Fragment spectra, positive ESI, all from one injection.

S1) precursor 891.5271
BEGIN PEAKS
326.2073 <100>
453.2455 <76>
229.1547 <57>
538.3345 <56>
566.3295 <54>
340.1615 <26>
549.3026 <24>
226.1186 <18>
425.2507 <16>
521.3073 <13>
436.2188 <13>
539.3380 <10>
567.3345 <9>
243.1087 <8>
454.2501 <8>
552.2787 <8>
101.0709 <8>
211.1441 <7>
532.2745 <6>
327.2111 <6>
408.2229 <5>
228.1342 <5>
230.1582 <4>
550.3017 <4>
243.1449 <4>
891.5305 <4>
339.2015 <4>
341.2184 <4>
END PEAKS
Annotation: [M+H]+ of C42H70N10O11; a weak lead is CCC(C)C(NC(=O)C(CC(N)=O)NC(=O)C(CCC(N)=O)NC(=O)C1CCCN1C(=O)C(N)CC(C)C)C(=O)N1CCCC1C(=O)N1CCCC1C(=O)NC(CC(C)C)C(=O)O or something close to it. RT = 206 s.
Structure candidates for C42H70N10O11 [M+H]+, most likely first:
CCC(C)C(NC(=O)C(CC(N)=O)NC(=O)C(CCC(N)=O)NC(=O)C1CCCN1C(=O)C(N)CC(C)C)C(=O)N1CCCC1C(=O)N1CCCC1C(=O)NC(CC(C)C)C(=O)O (13%)
something else (87%)
Peak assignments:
891.5305: C42H71N10O11+ precursor
243.1449: C10H19N4O3+
229.1547: C11H21N2O3+
228.1342: C10H18N3O3+
226.1186: C10H16N3O3+
211.1441: C11H19N2O2+
101.0709: C4H9N2O+

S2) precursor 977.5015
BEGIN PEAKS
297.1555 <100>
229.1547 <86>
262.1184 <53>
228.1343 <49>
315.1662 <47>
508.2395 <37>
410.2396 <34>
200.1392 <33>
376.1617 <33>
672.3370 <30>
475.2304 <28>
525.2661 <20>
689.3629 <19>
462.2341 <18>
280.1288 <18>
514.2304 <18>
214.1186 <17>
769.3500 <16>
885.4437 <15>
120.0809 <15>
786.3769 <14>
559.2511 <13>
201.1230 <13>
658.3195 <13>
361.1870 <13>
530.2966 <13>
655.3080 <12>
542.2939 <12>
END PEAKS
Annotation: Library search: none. Formula: undetermined. Fragments with one fitting formula: 120.0809 C8H10N+. RT = 207 s

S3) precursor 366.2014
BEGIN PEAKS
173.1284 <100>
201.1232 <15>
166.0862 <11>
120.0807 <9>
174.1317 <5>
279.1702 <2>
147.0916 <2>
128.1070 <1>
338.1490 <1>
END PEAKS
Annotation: [M+H]+ of C18H27N3O5; a weak lead is Thr-Val-Phe, CC(C)C(NC(=O)C(N)C(C)O)C(=O)NC(Cc1ccccc1)C(=O)O or something close to it. Likely class: Polypeptides. RT = 207 s.
Structure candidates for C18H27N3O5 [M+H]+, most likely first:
Thr-Val-Phe, CC(C)C(NC(=O)C(N)C(C)O)C(=O)NC(Cc1ccccc1)C(=O)O (32%)
something else (68%)
Peak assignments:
201.1232: C9H17N2O3+ (loss of C9H11NO2)
173.1284: C8H17N2O2+ (loss of C10H11NO3)
166.0862: C9H12NO2+
120.0807: C8H10N+

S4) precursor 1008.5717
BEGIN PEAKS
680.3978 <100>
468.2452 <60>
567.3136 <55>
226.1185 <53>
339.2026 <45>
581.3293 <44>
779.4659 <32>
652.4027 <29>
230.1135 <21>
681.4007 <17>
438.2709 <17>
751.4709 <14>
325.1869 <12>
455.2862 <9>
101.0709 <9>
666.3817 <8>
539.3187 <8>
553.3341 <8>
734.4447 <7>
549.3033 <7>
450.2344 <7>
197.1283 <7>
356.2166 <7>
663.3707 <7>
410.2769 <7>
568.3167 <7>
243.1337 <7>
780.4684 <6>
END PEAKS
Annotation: [M+H]+ of C46H77N11O14; a weak lead is CCC(C)C(NC(=O)C(CCC(=O)O)NC(=O)C(CC(C)C)NC(=O)C(CCC(N)=O)NC(=O)C1CCCN1C(=O)C(N)C(C)C)C(=O)NC(C(=O)N1CCCC1C(=O)NC(CC(N)=O)C(=O)O)C(C)C or something close to it. RT = 197 s.
Structure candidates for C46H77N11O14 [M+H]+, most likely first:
CCC(C)C(NC(=O)C(CCC(=O)O)NC(=O)C(CC(C)C)NC(=O)C(CCC(N)=O)NC(=O)C1CCCN1C(=O)C(N)C(C)C)C(=O)NC(C(=O)N1CCCC1C(=O)NC(CC(N)=O)C(=O)O)C(C)C (26%)
something else (74%)
Peak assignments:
243.1337: C11H19N2O4+
230.1135: C9H16N3O4+
226.1185: C10H16N3O3+
197.1283: C10H17N2O2+
101.0709: C4H9N2O+

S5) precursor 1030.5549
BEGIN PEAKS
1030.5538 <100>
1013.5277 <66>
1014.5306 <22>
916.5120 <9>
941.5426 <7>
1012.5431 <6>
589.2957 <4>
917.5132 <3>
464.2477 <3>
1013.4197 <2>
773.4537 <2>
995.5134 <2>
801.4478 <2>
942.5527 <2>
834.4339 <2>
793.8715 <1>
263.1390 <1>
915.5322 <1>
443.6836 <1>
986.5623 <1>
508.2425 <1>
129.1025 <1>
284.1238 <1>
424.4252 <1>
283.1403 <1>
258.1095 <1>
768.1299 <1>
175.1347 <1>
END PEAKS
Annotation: [M+Na]+ of C46H77N11O14; a weak lead is CCC(C)C(NC(=O)C(CCC(=O)O)NC(=O)C(CC(C)C)NC(=O)C(CCC(N)=O)NC(=O)C1CCCN1C(=O)C(N)C(C)C)C(=O)NC(C(=O)N1CCCC1C(=O)NC(CC(N)=O)C(=O)O)C(C)C or something close to it. Another ion of the same compound would help confirm this. RT = 198 s.
Peak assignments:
1030.5538: C46H77N11NaO14+ precursor
1013.5277: C46H74N10NaO14+ (loss of NH3)
1012.5431: C46H75N11NaO13+ (loss of H2O)

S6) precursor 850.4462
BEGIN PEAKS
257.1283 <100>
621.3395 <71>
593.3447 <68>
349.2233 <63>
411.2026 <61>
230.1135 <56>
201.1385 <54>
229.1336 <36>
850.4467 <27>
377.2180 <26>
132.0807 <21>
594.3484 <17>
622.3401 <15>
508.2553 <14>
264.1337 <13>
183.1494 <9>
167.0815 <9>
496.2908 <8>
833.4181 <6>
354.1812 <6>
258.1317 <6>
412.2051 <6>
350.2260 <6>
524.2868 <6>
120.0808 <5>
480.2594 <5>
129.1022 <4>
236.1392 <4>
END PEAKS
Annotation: Ion formula probably C42H60N9O10+. RT = 199 s.
Peak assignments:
850.4467: C42H60N9O10+ precursor
833.4181: C42H57N8O10+ (loss of NH3)
354.1812: C20H24N3O3+
264.1337: C13H18N3O3+
257.1283: C15H17N2O2+
236.1392: C12H18N3O2+
230.1135: C9H16N3O4+
229.1336: C14H17N2O+
201.1385: C13H17N2+
183.1494: C10H19N2O+
167.0815: C8H11N2O2+
132.0807: C9H10N+
120.0808: C8H10N+

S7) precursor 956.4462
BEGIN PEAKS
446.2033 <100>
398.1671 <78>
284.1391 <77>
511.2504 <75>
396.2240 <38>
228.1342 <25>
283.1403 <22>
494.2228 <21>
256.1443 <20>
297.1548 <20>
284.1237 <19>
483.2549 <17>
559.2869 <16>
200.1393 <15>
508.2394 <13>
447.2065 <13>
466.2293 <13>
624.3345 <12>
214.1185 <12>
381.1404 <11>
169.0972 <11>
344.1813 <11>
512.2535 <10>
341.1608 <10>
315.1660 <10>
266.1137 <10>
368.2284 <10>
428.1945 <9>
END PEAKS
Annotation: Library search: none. Formula: undetermined. RT = 191 s

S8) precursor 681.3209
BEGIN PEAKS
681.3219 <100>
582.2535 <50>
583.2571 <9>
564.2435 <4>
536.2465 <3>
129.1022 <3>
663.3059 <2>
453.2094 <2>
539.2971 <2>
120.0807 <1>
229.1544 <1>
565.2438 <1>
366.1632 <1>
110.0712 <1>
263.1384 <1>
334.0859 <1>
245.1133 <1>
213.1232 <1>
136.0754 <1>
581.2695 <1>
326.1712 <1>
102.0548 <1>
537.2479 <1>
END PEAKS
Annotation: Likely formula C32H46N6O9 ([M+Na]+, ion C32H46N6NaO9+). RT = 190 s.
Peak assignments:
681.3219: C32H46N6NaO9+ precursor
536.2465: C26H35N5NaO6+ (loss of C6H11NO3)

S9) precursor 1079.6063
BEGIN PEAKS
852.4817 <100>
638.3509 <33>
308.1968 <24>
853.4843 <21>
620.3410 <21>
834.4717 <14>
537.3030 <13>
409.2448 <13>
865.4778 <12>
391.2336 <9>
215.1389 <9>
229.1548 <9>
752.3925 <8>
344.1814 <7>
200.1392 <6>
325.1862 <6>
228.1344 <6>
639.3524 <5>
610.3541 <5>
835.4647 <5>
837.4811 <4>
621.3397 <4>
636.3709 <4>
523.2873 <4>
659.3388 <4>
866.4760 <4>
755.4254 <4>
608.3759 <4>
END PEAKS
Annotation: [M+H]+ of C49H82N12O15; a weak lead is CCC(C)C(NC(=O)C(N)CC(N)=O)C(=O)N1CCCC1C(=O)N1CCCC1C(=O)NC(CC(C)C)C(=O)NC(C(=O)NC(CCC(N)=O)C(=O)NC(C(=O)N1CCCC1C(=O)NC(C(=O)O)C(C)C)C(C)O)C(C)O or something close to it. RT = 191 s.
Structure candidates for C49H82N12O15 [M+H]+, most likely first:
CCC(C)C(NC(=O)C(N)CC(N)=O)C(=O)N1CCCC1C(=O)N1CCCC1C(=O)NC(CC(C)C)C(=O)NC(C(=O)NC(CCC(N)=O)C(=O)NC(C(=O)N1CCCC1C(=O)NC(C(=O)O)C(C)C)C(C)O)C(C)O (23%)
something else (77%)
Peak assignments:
308.1968: C16H26N3O3+
229.1548: C11H21N2O3+
228.1344: C10H18N3O3+
215.1389: C10H19N2O3+
200.1392: C9H18N3O2+

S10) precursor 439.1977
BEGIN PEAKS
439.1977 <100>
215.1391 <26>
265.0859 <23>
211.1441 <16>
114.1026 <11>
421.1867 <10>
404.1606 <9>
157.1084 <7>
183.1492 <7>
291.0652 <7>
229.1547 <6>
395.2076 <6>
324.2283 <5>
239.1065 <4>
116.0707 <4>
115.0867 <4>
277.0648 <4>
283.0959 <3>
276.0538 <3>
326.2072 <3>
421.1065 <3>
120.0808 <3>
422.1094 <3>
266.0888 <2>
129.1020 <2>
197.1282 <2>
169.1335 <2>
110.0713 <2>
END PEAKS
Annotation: Likely formula C23H26N4O5 ([M+H]+, ion C23H27N4O5+). RT = 195 s.
Structure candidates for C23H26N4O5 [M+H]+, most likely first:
NC(N)=NCCCCNC(=O)C=Cc1ccc2c(c1)C(C(=O)O)C(c1ccc(O)cc1)O2 (9%)
NC(N)=NCCCCNC(=O)C1c2cc(C=CC(=O)O)ccc2OC1c1ccc(O)cc1 (9%)
N=C(N)NCCCCNC(=O)C1C(=Cc2ccc(O)cc2)C(=O)OC1c1ccc(O)cc1 (in silico) (3%)
something else (79%)
Peak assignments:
439.1977: C23H27N4O5+ precursor
421.1867: C23H25N4O4+ (loss of H2O)
404.1606: C23H22N3O4+ (loss of H2O + NH3)
395.2076: C22H27N4O3+ (loss of CO2)
291.0652: C18H11O4+ (loss of C5H16N4O)
283.0959: C17H15O4+ (loss of C6H12N4O)
265.0859: C17H13O3+ (loss of C6H14N4O2)
239.1065: C16H15O2+
229.1547: C11H21N2O3+
215.1391: C10H19N2O3+
211.1441: C11H19N2O2+
197.1282: C10H17N2O2+
183.1492: C10H19N2O+
169.1335: C9H17N2O+
157.1084: C6H13N4O+
120.0808: C8H10N+
116.0707: C5H10NO2+
115.0867: C5H11N2O+
114.1026: C5H12N3+
110.0713: C5H8N3+

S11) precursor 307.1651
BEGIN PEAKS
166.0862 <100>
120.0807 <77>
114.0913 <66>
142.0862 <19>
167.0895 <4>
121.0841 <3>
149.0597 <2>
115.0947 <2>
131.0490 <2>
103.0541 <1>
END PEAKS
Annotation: [M+H]+ of C16H22N2O4; a weak lead is Acetyl-valyl-phenylalanine, CC(=O)NC(C(=O)NC(Cc1ccccc1)C(=O)O)C(C)C or something close to it. Likely class: Carboxylic acids and derivatives. RT = 200 s.
Structure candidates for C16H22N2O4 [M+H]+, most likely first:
Acetyl-valyl-phenylalanine, CC(=O)NC(C(=O)NC(Cc1ccccc1)C(=O)O)C(C)C (53%)
something else (47%)
Peak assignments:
166.0862: C9H12NO2+ (loss of C7H11NO2)
142.0862: C7H12NO2+ (loss of C9H11NO2)
120.0807: C8H10N+ (loss of C8H13NO4)
114.0913: C6H12NO+ (loss of C10H11NO3)

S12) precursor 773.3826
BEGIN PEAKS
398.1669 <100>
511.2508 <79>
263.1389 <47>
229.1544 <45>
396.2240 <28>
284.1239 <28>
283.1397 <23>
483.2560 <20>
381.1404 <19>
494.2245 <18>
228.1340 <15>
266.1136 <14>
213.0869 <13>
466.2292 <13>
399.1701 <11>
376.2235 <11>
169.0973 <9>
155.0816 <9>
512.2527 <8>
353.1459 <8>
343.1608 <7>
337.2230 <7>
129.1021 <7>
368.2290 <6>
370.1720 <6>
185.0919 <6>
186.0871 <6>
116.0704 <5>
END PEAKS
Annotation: Likely formula C36H52N8O11 ([M+H]+, ion C36H53N8O11+). RT = 206 s.
Peak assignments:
494.2245: C22H32N5O8+
263.1389: C14H19N2O3+
229.1544: C11H21N2O3+
228.1340: C10H18N3O3+
213.0869: C9H13N2O4+
186.0871: C7H12N3O3+
185.0919: C8H13N2O3+
169.0973: C8H13N2O2+
155.0816: C7H11N2O2+
116.0704: C5H10NO2+

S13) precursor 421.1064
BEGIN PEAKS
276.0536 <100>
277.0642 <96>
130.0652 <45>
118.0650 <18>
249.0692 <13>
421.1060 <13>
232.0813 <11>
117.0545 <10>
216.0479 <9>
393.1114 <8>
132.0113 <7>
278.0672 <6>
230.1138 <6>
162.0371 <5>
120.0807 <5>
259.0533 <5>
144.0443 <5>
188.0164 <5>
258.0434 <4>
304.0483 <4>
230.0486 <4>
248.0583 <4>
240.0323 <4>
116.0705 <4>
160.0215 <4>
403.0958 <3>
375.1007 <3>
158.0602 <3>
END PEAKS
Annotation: Likely formula C19H20N2O7S ([M+H]+, ion C19H21N2O7S+). RT = 197 s.
Peak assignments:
421.1060: C19H21N2O7S+ precursor
393.1114: C18H21N2O6S+ (loss of CO)
304.0483: C11H14NO7S+ (loss of C8H7N)
277.0642: C13H13N2O3S+ (loss of C6H8O4)
276.0536: C10H14NO6S+ (loss of C9H7NO)
259.0533: C13H11N2O2S+ (loss of C6H10O5)
258.0434: C10H12NO5S+ (loss of C9H9NO2)
249.0692: C12H13N2O2S+ (loss of C7H8O5)
232.0813: C9H14NO6+ (loss of C10H7NOS)
216.0479: C12H10NOS+
188.0164: C10H6NOS+
162.0371: C9H8NS+
144.0443: C9H6NO+
132.0113: C4H6NO2S+
130.0652: C9H8N+
120.0807: C8H10N+
118.0650: C8H8N+
117.0545: C5H9O3+

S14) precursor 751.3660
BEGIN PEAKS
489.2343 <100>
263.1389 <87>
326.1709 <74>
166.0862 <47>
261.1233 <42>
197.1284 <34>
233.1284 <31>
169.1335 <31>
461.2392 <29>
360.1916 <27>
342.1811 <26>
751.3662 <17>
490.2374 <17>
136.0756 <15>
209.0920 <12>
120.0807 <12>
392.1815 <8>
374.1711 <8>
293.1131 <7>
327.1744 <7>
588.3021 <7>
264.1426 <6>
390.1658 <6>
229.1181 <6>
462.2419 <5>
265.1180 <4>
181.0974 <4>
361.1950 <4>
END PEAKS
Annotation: [M+H]+ of C38H50N6O10; probably CC(C)C(NC(=O)C1CCCN1C(=O)C(N)Cc1ccc(O)cc1)C(=O)NC(CCC(=O)O)C(=O)N1CCCC1C(=O)NC(Cc1ccccc1)C(=O)O or a near isomer. RT = 201 s.
Structure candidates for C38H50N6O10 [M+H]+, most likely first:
CC(C)C(NC(=O)C1CCCN1C(=O)C(N)Cc1ccc(O)cc1)C(=O)NC(CCC(=O)O)C(=O)N1CCCC1C(=O)NC(Cc1ccccc1)C(=O)O (79%)
something else (21%)
Peak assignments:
751.3662: C38H51N6O10+ precursor
588.3021: C29H42N5O8+ (loss of C9H9NO2)
489.2343: C24H33N4O7+
392.1815: C19H26N3O6+
390.1658: C19H24N3O6+
374.1711: C19H24N3O5+
360.1916: C19H26N3O4+
342.1811: C19H24N3O3+
326.1709: C15H24N3O5+
265.1180: C13H17N2O4+
263.1389: C14H19N2O3+
261.1233: C14H17N2O3+
233.1284: C13H17N2O2+
229.1181: C10H17N2O4+
209.0920: C10H13N2O3+
197.1284: C10H17N2O2+
169.1335: C9H17N2O+
166.0862: C9H12NO2+
136.0756: C8H10NO+
120.0807: C8H10N+

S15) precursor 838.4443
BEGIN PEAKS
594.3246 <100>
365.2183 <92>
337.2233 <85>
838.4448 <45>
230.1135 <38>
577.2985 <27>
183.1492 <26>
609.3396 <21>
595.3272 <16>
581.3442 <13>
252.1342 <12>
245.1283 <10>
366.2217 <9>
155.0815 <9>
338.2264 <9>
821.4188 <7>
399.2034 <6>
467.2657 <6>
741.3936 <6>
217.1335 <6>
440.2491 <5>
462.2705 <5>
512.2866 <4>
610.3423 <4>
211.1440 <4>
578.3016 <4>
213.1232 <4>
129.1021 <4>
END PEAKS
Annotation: [M+H]+ of C41H59N9O10; a weak lead is CCC(C)C(NC(=O)C1CCCN1C(=O)CNC(=O)C1CCCN1C(=O)C(Cc1ccccc1)NC(=O)C1CCCN1)C(=O)N1CCCC1C(=O)NC(CC(N)=O)C(=O)O or something close to it. RT = 197 s.
Structure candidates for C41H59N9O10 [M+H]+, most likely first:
CCC(C)C(NC(=O)C1CCCN1C(=O)CNC(=O)C1CCCN1C(=O)C(Cc1ccccc1)NC(=O)C1CCCN1)C(=O)N1CCCC1C(=O)NC(CC(N)=O)C(=O)O (52%)
CC(C)CC(NC(=O)C1CCCN1C(=O)CNC(=O)C1CCCN1C(=O)C(Cc1ccccc1)NC(=O)C1CCCN1)C(=O)N1CCCC1C(=O)NC(CC(N)=O)C(=O)O (in silico) (5%)
something else (43%)
Peak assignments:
838.4448: C41H60N9O10+ precursor
821.4188: C41H57N8O10+ (loss of NH3)
741.3936: C36H53N8O9+ (loss of C5H7NO)
252.1342: C12H18N3O3+
245.1283: C14H17N2O2+
230.1135: C9H16N3O4+
217.1335: C13H17N2O+
211.1440: C11H19N2O2+
183.1492: C10H19N2O+
155.0815: C7H11N2O2+

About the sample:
Species: Streptomyces sp.
Mass spectrometer: Q Exactive
Extract: methanol
Time: 14 days
Material: culture extract
Medium: ISP-2 agar
Method: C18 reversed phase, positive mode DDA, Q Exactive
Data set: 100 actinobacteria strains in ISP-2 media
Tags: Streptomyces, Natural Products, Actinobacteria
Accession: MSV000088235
